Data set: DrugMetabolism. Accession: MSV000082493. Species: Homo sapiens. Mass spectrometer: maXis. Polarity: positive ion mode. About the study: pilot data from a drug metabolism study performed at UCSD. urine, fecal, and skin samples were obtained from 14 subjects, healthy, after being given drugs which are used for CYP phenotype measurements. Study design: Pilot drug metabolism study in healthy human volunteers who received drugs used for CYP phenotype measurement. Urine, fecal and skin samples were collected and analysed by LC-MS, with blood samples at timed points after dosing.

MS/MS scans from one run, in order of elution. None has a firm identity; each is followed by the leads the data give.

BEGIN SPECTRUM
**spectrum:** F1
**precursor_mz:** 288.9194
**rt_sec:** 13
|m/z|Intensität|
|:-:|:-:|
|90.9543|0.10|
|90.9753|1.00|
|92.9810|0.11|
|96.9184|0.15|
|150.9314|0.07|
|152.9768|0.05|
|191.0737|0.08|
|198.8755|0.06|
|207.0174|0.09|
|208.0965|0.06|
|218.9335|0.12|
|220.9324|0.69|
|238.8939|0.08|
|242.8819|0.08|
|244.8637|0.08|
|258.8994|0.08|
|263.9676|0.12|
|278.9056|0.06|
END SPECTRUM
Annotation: Reads as inorganic or metal-containing ion. This scan alone may not settle the call.

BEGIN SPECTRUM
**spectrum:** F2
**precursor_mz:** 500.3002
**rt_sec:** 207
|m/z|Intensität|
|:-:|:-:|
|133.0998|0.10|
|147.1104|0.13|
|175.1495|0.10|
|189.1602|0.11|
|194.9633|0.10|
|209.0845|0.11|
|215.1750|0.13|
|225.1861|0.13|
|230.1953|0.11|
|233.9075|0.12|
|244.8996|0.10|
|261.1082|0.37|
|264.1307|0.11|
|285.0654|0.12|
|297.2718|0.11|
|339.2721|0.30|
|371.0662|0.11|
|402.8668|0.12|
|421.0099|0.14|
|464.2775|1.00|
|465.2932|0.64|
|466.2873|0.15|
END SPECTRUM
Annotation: Best ion formula, uncertain: C26H46NO6S+. Likely class: Steroids and steroid derivatives.
Assigned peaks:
  464.2775 C26H42NO4S+ (loss of 2 H2O)
  339.2721 C21H39OS+
  261.1082 C15H17O4+
  225.1861 C14H25O2+
  209.0845 C8H17O4S+
  175.1495 C10H23S+
  133.0998 C10H13+
Chance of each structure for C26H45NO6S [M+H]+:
  Taurodeoxycholic acid, CC(CCC(=O)NCCS(=O)(=O)O)C1CCC2C3CCC4CC(O)CCC4(C)C3CC(O)C12C 0.22
  CC(CCC(=O)NCCS(=O)(=O)O)C1CCC2C1C(C)CC1C2C(O)CC2CC(O)CCC21C 0.04
  other 0.74

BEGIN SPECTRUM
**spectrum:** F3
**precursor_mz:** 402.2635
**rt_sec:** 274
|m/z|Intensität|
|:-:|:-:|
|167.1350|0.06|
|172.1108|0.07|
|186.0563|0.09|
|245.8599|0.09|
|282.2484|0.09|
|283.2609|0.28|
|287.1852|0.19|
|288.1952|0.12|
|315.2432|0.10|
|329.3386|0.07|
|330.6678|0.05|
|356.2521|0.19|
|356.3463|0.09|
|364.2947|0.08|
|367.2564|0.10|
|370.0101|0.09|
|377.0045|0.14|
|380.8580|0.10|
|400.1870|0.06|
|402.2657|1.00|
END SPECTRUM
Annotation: Best ion formula, uncertain: C24H36NO4+. This scan alone may not settle the call.

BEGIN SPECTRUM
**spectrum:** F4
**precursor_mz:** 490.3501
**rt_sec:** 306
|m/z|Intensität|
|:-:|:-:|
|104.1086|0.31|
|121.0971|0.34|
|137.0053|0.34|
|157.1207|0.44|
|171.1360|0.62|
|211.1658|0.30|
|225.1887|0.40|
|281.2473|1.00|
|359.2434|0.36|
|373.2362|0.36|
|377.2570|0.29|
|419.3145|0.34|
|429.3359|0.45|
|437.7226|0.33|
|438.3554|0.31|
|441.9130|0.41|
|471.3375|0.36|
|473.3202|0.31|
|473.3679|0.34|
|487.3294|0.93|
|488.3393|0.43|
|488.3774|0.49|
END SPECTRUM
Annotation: Mass differences fit NH3 to 473.3202. Tentative formulas, best first: C29H48NO5+, score 0.47.
